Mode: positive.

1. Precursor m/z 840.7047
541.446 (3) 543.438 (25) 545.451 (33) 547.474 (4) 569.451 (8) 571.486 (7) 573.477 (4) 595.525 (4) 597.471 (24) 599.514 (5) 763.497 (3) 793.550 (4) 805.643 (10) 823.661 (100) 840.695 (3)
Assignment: Best ion formula, uncertain: C53H94NO6+. RT 1541 s.

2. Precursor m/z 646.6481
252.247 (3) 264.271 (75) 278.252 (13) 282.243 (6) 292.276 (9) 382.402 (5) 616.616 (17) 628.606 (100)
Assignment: Ion formula C43H84NO2+; adduct and structure open. A better scan would help confirm this. Some main peaks are unassigned, so the spectrum may be mixed. RT 1539 s.

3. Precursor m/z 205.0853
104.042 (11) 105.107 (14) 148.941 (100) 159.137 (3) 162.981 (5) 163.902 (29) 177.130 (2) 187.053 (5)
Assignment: Best ion formula, uncertain: C12H13O3+. A better scan would help confirm this. Some main peaks are unassigned, so the spectrum may be mixed. RT 1540 s.

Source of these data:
Source: Homo sapiens
Mass spectrometer: LTQ Velos ETD
Study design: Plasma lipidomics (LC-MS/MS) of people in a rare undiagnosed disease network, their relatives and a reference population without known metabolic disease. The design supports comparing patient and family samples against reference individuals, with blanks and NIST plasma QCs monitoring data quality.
Material: blood plasma
Clinical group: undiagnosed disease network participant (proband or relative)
Method: LC-MS/MS lipidomics positive mode
Title: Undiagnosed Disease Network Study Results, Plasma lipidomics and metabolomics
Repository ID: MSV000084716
